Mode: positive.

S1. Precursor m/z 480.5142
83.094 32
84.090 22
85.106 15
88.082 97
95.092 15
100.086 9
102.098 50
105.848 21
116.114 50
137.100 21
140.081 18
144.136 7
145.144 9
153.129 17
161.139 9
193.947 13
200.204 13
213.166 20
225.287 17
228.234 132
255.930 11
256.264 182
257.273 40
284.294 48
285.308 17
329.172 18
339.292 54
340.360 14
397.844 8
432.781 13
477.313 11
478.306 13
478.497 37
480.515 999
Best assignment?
Tentative composition C32H66NO+. RT 413 s.

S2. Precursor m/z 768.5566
81.078 53
83.093 38
86.104 325
91.062 37
95.092 43
120.972 99
125.005 231
146.989 50
164.013 55
184.078 999 C12H10NO+
627.531 37
628.546 37
707.499 39
709.518 32
Identity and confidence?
Tentative composition C43H79NO8P+. RT 414 s.

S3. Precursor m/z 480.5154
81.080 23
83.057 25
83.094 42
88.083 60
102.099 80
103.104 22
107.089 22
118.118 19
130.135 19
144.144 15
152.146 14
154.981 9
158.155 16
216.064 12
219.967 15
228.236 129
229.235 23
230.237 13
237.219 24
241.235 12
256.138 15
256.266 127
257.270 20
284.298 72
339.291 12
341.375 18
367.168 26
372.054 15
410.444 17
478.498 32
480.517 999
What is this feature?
Tentative composition C32H66NO+. A better scan would help confirm this. RT 416 s.

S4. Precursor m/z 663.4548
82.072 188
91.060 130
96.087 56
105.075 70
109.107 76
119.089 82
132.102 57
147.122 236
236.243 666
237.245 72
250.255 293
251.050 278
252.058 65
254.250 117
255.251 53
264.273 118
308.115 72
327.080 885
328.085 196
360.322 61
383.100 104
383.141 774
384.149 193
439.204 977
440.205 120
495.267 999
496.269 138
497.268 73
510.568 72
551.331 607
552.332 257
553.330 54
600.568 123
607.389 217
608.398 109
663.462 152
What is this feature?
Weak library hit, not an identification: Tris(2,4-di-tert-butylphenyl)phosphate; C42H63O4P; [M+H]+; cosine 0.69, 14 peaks. RT 418 s.

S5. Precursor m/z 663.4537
80.057 71
82.071 132
83.093 47
91.060 133
95.091 52
105.075 80
135.122 45
147.121 267
224.241 65
236.239 601
237.247 50
238.264 61
250.256 207
251.048 372 C12H12O4P+
254.248 105
255.256 60
264.272 98
307.109 48 C16H20O4P+
327.078 999 C18H16O4P+
328.081 148
383.144 689 C22H24O4P+
384.156 113
439.203 768 C26H32O4P+
440.210 161
441.204 81
495.265 935 C30H40O4P+
496.271 390
510.563 61
551.325 412
552.334 155
553.336 46
600.570 73
607.386 299
608.406 150
648.641 75
663.452 262 precursor
Annotation?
Ion C42H64O4P+, likely [M+H]+ of C42H63O4P; structure open. Likely class: Organic phosphoric acids and derivatives. (p = 0.82). RT 420 s.
Chance of each structure for C42H63O4P [M+H]+: 0.31 Tris(2,4-di-tert-butylphenyl)phosphate, CC(C)(C)c1ccc(OP(=O)(Oc2ccc(C(C)(C)C)cc2C(C)(C)C)Oc2ccc(C(C)(C)C)cc2C(C)(C)C)c(C(C)(C)C)c1; 0.04 tris(2,5-ditert-butylphenyl) phosphate, CC(C)(C)c1ccc(C(C)(C)C)c(OP(=O)(Oc2cc(C(C)(C)C)ccc2C(C)(C)C)Oc2cc(C(C)(C)C)ccc2C(C)(C)C)c1; 0.03 tris[4-(2-methylheptan-2-yl)phenyl] phosphate, CCCCCC(C)(C)c1ccc(OP(=O)(Oc2ccc(C(C)(C)CCCCC)cc2)Oc2ccc(C(C)(C)CCCCC)cc2)cc1; 0.03 tris(2,6-ditert-butylphenyl) phosphate, CC(C)(C)c1cccc(C(C)(C)C)c1OP(=O)(Oc1c(C(C)(C)C)cccc1C(C)(C)C)Oc1c(C(C)(C)C)cccc1C(C)(C)C; 0.59 none of these

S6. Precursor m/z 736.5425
75.107 116
86.104 241
125.006 216
184.077 999 C12H10NO+
185.079 31
734.573 35
Which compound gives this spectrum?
Tentative composition C39H79NO9P+. A better scan would help confirm this. (p = 0.73). RT 421 s.

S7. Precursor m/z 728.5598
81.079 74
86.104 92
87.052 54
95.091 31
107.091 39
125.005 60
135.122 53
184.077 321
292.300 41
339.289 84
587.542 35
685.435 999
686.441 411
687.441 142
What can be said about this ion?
Ion formula C41H79NO7P+; adduct and structure open. Much of the strong signal is not assigned to this ion. RT 430 s.

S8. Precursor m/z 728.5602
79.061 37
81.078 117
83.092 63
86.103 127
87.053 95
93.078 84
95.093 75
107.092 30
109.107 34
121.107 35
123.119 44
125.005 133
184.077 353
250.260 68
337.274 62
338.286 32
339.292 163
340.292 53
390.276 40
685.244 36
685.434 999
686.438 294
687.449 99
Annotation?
Ion formula C41H79NO7P+; adduct and structure open. Much of the strong signal is not assigned to this ion. RT 432 s.

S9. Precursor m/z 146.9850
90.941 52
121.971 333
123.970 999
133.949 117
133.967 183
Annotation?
Reads as inorganic or metal-containing ion. A better scan would help confirm this. (p = 0.63). RT 436 s.

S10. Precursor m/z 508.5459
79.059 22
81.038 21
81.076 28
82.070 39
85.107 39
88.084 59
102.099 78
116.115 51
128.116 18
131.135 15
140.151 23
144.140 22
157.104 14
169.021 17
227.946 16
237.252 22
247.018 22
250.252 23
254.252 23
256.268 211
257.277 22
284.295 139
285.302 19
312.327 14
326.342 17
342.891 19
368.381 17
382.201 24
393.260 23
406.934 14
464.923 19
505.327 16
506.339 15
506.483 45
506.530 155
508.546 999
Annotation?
Tentative composition C34H70NO+. A better scan would help confirm this. RT 437 s.

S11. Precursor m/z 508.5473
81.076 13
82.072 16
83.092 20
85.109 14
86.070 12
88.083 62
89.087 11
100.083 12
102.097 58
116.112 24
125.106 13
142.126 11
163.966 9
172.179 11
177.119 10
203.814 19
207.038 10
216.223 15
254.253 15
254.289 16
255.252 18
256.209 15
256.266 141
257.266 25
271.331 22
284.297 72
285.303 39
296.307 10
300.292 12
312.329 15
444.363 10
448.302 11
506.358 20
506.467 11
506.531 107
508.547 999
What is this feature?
Tentative composition C34H70NO+. A better scan would help confirm this. RT 438 s.

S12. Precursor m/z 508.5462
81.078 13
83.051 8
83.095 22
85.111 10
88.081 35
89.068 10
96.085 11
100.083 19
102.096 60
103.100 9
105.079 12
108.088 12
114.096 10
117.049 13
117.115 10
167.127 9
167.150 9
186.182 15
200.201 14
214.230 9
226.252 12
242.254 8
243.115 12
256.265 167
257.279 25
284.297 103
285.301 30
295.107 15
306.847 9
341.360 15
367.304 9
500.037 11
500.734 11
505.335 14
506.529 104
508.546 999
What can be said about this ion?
Ion C34H70NO+, likely [M+H]+ of C34H69NO; structure open. RT 439 s.

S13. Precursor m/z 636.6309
79.062 55
81.065 47
82.072 290
93.073 70
96.088 57
109.108 36
224.238 42 C15H30N+
236.240 194 C16H30N+
238.258 130
239.260 43
250.254 999 C17H32N+
251.254 266
252.263 87
264.270 56 C18H34N+
268.267 74 C17H34NO+
282.278 79 C18H36NO+
310.314 269 C20H40NO+
311.316 42
542.919 31
618.628 44
633.388 40
What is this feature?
Ion C41H82NO3+, likely [M+H]+ of C41H81NO3; structure open. (p = 0.86). RT 441 s.

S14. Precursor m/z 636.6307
79.062 38
81.065 44
82.072 179
87.052 31
93.074 31
95.078 46
96.088 63
102.131 31
236.240 186 C16H30N+
238.258 44
250.256 999 C17H32N+
251.262 152
264.271 65 C18H34N+
268.266 130 C17H34NO+
310.315 140
618.622 82 C41H80NO2+ loss of H2O
What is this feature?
Ion C41H82NO3+, likely [M+H]+ of C41H81NO3; structure open. (p = 0.87). RT 444 s.

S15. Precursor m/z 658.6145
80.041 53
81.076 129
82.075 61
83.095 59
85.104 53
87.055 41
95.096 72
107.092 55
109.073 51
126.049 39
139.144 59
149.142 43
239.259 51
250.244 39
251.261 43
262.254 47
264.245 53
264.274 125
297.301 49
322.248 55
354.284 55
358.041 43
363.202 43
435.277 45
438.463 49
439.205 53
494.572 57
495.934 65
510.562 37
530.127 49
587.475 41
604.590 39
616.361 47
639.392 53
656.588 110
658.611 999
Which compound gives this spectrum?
Tentative composition C43H80NO3+. A better scan would help confirm this. RT 446 s.

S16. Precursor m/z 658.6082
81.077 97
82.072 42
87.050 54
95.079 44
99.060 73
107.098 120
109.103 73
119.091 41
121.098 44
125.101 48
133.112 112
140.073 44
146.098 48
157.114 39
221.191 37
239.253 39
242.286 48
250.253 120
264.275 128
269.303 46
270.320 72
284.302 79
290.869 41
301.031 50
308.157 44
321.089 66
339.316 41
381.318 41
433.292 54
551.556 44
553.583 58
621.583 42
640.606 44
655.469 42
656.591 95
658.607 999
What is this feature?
Unassigned. RT 447 s.

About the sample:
Organism: Mus musculus
Acquired on: impact
Preparation in this study: Tissue homogenized in 50% methanol (aqueous) then 3:1 dichloromethane:methanol (organic); UHPLC C8 column, water/acetonitrile with 0.1% formic acid; Bruker Maxis Impact HD QTOF, positive mode, data-dependent MS/MS.
This injection: material: ear tissue, lesion-adjacent edge or matched edge; extract: organic (dichloromethane:methanol 3:1); time: 8 weeks post-infection; treatment: uninfected control
Dataset: Leishmania major ear infection Apr 2017
